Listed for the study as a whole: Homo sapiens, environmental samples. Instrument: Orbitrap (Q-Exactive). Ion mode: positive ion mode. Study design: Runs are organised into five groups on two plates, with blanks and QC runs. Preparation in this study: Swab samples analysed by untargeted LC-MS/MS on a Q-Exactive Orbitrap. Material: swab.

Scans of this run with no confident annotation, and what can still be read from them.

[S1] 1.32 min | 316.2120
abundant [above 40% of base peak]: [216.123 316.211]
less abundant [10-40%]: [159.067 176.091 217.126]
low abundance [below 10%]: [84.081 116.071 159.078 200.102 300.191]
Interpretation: [M+H]+ of C16H29NO5; best candidate, uncertain: COC(=O)CCC(=O)OCCN1C(C)(C)CC(O)CC1(C)C. Confidence 0.62.
Structure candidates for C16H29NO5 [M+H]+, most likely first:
COC(=O)CCC(=O)OCCN1C(C)(C)CC(O)CC1(C)C (0.62)
C=C(CC(=O)OC)OOCCN1C(C)(C)CC(O)CC1(C)C (0.06)
COC(=O)CCC(=O)OCCN1C(C)(C)CCC(O)C1(C)C (0.03)
not listed (0.29)
Peak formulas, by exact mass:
316.211 precursor
216.123 C10H18NO4+
176.091 C7H14NO4+
116.071 C5H10NO2+
84.081 C5H10N+

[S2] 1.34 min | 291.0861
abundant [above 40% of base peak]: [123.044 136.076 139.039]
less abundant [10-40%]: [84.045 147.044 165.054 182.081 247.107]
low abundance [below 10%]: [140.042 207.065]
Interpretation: [M+H]+ of C15H14O6; best candidate, uncertain: epicatechin, Oc1cc(O)c2c(c1)OC(c1ccc(O)c(O)c1)C(O)C2. Confidence 0.61.
Structure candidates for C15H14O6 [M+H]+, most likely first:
epicatechin, Oc1cc(O)c2c(c1)OC(c1ccc(O)c(O)c1)C(O)C2 (0.61)
Oc1cc(O)c(CC2OC2c2ccc(O)c(O)c2)c(O)c1 (0.03)
2-(2,3-dihydroxyphenyl)-3,4-dihydro-2H-chromene-3,5,7-triol, Oc1cc(O)c2c(c1)OC(c1cccc(O)c1O)C(O)C2 (0.03)
not listed (0.33)
Peak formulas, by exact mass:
207.065 C11H11O4+ loss of C4H4O2
165.054 C9H9O3+
147.044 C9H7O2+
139.039 C7H7O3+
123.044 C7H7O2+

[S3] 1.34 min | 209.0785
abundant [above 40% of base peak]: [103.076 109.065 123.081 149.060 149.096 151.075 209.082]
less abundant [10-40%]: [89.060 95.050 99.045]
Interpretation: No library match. Formula: undetermined. Small ions: 109.065 C7H9O+, 103.076 C5H11O2+, 99.045 C5H7O2+, 95.050 C6H7O+, 89.060 C4H9O2+. Commonly read as 89.060 (polyethylene glycol unit), though other structures fit.

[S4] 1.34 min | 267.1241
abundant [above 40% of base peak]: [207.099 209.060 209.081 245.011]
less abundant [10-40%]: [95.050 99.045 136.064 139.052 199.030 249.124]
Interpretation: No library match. Formula: undetermined.

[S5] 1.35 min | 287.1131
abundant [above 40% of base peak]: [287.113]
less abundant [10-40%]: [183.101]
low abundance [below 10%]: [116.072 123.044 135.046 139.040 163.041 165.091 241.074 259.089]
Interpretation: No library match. Formula candidates: C14H15N4O3+ 0.10. Small ions: 123.044 C7H7O2+.

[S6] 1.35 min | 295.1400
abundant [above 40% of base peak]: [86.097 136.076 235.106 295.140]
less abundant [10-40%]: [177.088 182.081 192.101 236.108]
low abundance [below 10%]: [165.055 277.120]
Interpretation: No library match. Formula: undetermined. Small ions: 136.076 C8H10NO+, 86.097 C5H12N+. Commonly read as 136.076 (tyrosine immonium), 86.097 (leucine or isoleucine immonium), though other structures fit.

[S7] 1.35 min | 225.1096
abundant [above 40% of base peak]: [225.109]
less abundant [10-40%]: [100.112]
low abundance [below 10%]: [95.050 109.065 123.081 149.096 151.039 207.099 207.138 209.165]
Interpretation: Best ion formula, uncertain: C10H18NaO4+. Confidence 0.74.
Peak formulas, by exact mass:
225.109 precursor
207.099 C10H16NaO3+ loss of H2O
149.096 C10H13O+ loss of H5NaO3
109.065 C7H9O+
95.050 C6H7O+

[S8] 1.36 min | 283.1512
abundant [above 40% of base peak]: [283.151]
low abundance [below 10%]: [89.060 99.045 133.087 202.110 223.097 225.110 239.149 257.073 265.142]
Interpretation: Best ion formula, uncertain: C13H24NaO5+.

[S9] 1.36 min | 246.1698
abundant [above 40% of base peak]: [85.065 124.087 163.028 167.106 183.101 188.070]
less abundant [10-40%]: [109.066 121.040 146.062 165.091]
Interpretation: Best ion formula, uncertain: C12H24NO4+.

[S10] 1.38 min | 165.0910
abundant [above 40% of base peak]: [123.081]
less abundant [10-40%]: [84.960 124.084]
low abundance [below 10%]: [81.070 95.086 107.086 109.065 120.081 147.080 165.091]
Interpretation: C10H13O2+; most likely C10H12O2 as [M+H]+. No structure assigned. Confidence 0.83.
Peak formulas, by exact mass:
165.091 precursor
109.065 C7H9O+ loss of C3H4O
107.086 C8H11+ loss of C2H2O2
95.086 C7H11+ loss of C3H2O2

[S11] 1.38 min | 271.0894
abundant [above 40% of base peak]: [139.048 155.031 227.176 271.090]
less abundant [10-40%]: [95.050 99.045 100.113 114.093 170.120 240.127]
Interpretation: Best ion formula, uncertain: C9H16N2NaO6+. This scan alone may not settle the call.

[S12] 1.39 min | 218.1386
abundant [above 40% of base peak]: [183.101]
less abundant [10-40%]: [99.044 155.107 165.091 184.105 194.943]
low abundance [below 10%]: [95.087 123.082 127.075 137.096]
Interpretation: C10H20NO4+; most likely C10H16O4 as [M+NH4]+. No structure assigned. This scan alone may not settle the call. Confidence 0.92.
Structure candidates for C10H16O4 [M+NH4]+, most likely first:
6,9-dioxo-decanoic acid, CC(=O)CCC(=O)CCCCC(=O)O (0.21)
not listed (0.79)
Peak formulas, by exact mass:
183.101 C10H15O3+ loss of H2O + NH3
165.091 C10H13O2+ loss of 2 H2O + NH3
155.107 C9H15O2+ loss of CH5NO2
137.096 C9H13O+ loss of CH7NO3
127.075 C7H11O2+ loss of C3H9NO2
99.044 C5H7O2+

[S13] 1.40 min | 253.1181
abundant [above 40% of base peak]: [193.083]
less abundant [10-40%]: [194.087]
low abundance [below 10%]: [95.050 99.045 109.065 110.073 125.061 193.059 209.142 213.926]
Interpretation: Best ion formula, uncertain: C12H17N2O4+. This scan alone may not settle the call. Some main peaks are unassigned, so the spectrum may be mixed.

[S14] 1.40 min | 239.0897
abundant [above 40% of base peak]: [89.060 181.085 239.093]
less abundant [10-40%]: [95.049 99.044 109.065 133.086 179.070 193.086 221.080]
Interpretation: Best ion formula, uncertain: C12H15O5+.

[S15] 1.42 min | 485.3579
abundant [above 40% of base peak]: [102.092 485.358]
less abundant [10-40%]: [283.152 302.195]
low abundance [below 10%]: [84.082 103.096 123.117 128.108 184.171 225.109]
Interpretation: [M+H]+ of C26H48N2O6; a weak lead is CC1(C)CC(OC(=O)CCC(=O)OC2CC(C)(C)N(CCO)C(C)(C)C2)CC(C)(C)N1CCO or something close to it. This scan alone may not settle the call. Confidence 0.51.
Structure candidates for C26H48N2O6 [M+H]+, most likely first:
CC1(C)CC(OC(=O)CCC(=O)OC2CC(C)(C)N(CCO)C(C)(C)C2)CC(C)(C)N1CCO (0.36)
CCON1C(C)(C)CC(OC(=O)CCC(=O)OC2CC(C)(C)N(OCC)C(C)(C)C2)CC1(C)C (0.03)
CC1(C)CC(O)CC(C)(C)N1CCOC(=O)CCC(=O)OC1CC(C)(C)N(CCO)C(C)(C)C1 (in silico) (0.03)
CC(O)N1C(C)(C)CC(OC(=O)CCC(=O)OC2CC(C)(C)N(C(C)O)C(C)(C)C2)CC1(C)C (0.03)
not listed (0.55)
Peak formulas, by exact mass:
485.358 precursor
302.195 C15H28NO5+
184.171 C11H22NO+
123.117 C9H15+
102.092 C5H12NO+
84.082 C5H10N+

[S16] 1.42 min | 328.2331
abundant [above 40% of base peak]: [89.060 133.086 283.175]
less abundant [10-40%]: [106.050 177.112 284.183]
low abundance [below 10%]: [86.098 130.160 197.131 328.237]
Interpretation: [M+NH4]+ of C14H30O7; best candidate, uncertain: CCOCCOCCOCCOCCOCCOCCO. Confidence 0.60.
Structure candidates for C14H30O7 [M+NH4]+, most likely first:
CCOCCOCCOCCOCCOCCOCCO (0.60)
not listed (0.40)
Peak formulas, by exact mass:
328.237 precursor
283.175 C12H27O7+ loss of C2H7N
177.112 C8H17O4+
133.086 C6H13O3+
89.060 C4H9O2+

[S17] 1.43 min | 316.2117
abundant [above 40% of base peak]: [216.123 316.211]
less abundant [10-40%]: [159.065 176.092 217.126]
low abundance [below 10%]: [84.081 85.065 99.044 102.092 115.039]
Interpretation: [M+H]+ of C16H29NO5; best candidate, uncertain: COC(=O)CCC(=O)OCCN1C(C)(C)CC(O)CC1(C)C. Confidence 0.65.
Structure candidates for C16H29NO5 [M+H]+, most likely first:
COC(=O)CCC(=O)OCCN1C(C)(C)CC(O)CC1(C)C (0.65)
C=C(CC(=O)OC)OOCCN1C(C)(C)CC(O)CC1(C)C (0.06)
COC(=O)CCC(=O)OCCN1C(C)(C)CCC(O)C1(C)C (0.03)
not listed (0.26)
Peak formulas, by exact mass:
316.211 precursor
216.123 C10H18NO4+
176.092 C7H14NO4+
159.065 C7H11O4+
115.039 C5H7O3+
102.092 C5H12NO+
99.044 C5H7O2+
85.065 C5H9O+
84.081 C5H10N+

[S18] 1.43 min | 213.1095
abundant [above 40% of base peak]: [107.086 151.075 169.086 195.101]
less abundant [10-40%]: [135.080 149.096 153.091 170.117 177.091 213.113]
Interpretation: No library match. Formula: undetermined.

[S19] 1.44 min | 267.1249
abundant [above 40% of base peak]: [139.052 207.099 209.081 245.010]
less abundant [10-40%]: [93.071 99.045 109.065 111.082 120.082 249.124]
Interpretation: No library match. Formula: undetermined. Small ions: 109.065 C7H9O+.

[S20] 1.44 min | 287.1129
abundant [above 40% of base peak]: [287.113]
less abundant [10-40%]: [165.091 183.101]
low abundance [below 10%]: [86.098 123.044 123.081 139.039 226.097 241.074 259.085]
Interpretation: Best ion formula, uncertain: C13H19O7+. Confidence 0.72.
Peak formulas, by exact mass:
287.113 precursor
183.101 C10H15O3+
165.091 C10H13O2+
139.039 C7H7O3+
123.044 C7H7O2+

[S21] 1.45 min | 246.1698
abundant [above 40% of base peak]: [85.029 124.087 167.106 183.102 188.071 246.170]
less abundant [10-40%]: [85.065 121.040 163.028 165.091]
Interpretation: Best ion formula, uncertain: C12H24NO4+.

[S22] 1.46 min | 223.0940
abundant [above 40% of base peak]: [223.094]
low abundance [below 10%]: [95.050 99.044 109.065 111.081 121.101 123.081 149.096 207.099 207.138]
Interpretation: Best ion formula, uncertain: C10H16NaO4+. Confidence 0.69.
Peak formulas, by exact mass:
223.094 precursor
149.096 C10H13O+ loss of H3NaO3
111.081 C7H11O+
109.065 C7H9O+
99.044 C5H7O2+
95.050 C6H7O+

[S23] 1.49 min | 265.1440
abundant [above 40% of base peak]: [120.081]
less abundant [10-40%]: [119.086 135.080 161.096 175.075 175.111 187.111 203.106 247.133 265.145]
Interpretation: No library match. Formula: undetermined. Losses from the precursor: C6H10O4 to 119.086. Small ions: 120.081 C8H10N+, 119.086 C9H11+. Commonly read as 120.081 (phenylalanine immonium), though other structures fit.

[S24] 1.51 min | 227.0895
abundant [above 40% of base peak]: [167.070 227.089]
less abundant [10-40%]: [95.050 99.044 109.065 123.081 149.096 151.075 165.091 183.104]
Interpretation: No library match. Formula: undetermined. Small ions: 149.096 C10H13O+, 99.044 C5H7O2+.

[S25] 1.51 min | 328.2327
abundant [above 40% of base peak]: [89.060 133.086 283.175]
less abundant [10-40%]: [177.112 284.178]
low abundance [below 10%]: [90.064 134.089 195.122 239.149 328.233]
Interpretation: [M+NH4]+ of C14H30O7; best candidate, uncertain: CCOCCOCCOCCOCCOCCOCCO. Class: Organooxygen compounds. Confidence 0.62.
Structure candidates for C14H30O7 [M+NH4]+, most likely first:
CCOCCOCCOCCOCCOCCOCCO (0.62)
not listed (0.38)
Peak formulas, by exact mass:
328.233 precursor
283.175 C12H27O7+ loss of C2H7N
239.149 C10H23O6+ loss of C4H11NO
195.122 C8H19O5+
177.112 C8H17O4+
133.086 C6H13O3+
89.060 C4H9O2+

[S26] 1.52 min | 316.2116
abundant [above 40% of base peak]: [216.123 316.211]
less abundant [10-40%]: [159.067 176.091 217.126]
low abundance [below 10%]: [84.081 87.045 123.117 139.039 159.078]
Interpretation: C16H30NO5+; most likely C16H29NO5 as [M+H]+. No structure assigned. Confidence 0.70.
Structure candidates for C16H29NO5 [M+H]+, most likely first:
COC(=O)CCC(=O)OCCN1C(C)(C)CC(O)CC1(C)C (0.42)
not listed (0.58)
Peak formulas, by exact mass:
316.211 precursor
216.123 C10H18NO4+
176.091 C7H14NO4+
139.039 C7H7O3+
123.117 C9H15+
87.045 C4H7O2+
84.081 C5H10N+

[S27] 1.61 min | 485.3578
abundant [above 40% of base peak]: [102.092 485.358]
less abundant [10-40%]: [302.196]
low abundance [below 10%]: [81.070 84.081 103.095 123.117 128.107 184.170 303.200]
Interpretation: [M+H]+ of C26H48N2O6, probably CC1(C)CC(OC(=O)CCC(=O)OC2CC(C)(C)N(CCO)C(C)(C)C2)CC(C)(C)N1CCO. Confidence 0.72.
Structure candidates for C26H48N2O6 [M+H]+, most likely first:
CC1(C)CC(OC(=O)CCC(=O)OC2CC(C)(C)N(CCO)C(C)(C)C2)CC(C)(C)N1CCO (0.72)
CCON1C(C)(C)CC(OC(=O)CCC(=O)OC2CC(C)(C)N(OCC)C(C)(C)C2)CC1(C)C (0.04)
not listed (0.24)
Peak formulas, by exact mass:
485.358 precursor
302.196 C15H28NO5+ from *OC(=O)CCC(=O)OC1CC(C)(C)N(CCO)C(C)(C)C1
184.170 C11H22NO+ from *C1CC(C)(C)N(CCO)C(C)(C)C1
128.107 C7H14NO+
123.117 C9H15+
102.092 C5H12NO+
84.081 C5H10N+ tetrahydropyridinium (piperidine type)

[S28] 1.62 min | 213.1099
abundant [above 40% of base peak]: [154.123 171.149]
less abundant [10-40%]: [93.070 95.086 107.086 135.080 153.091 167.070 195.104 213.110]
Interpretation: Best ion formula, uncertain: C9H18NaO4+. This spectrum alone may not be enough to confirm it.

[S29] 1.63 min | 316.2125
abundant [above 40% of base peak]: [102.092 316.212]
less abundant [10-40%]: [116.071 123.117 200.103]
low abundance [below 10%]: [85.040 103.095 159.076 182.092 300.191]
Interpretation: C16H30NO5+; most likely C16H29NO5 as [M+H]+. No structure assigned. Confidence 0.83.
Structure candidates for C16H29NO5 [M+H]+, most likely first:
COC(=O)CCC(=O)OCCN1C(C)(C)CC(O)CC1(C)C (0.13)
not listed (0.87)
Peak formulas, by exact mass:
316.212 precursor
123.117 C9H15+
116.071 C5H10NO2+
102.092 C5H12NO+

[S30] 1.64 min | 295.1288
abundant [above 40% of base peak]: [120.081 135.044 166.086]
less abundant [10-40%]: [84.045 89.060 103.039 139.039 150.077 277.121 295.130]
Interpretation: [M+H]+ of C14H18N2O5; best candidate, uncertain: Glutamylphenylalanine, NC(CCC(=O)NC(Cc1ccccc1)C(=O)O)C(=O)O. This scan alone may not settle the call. Confidence 0.53.
Structure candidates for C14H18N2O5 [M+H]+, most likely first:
Glutamylphenylalanine, NC(CCC(=O)NC(Cc1ccccc1)C(=O)O)C(=O)O (0.53)
not listed (0.47)
Peak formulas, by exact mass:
295.130 precursor
166.086 C9H12NO2+
139.039 C7H7O3+
135.044 C8H7O2+
120.081 C8H10N+
103.039 C4H7O3+
89.060 C4H9O2+
84.045 C4H6NO+
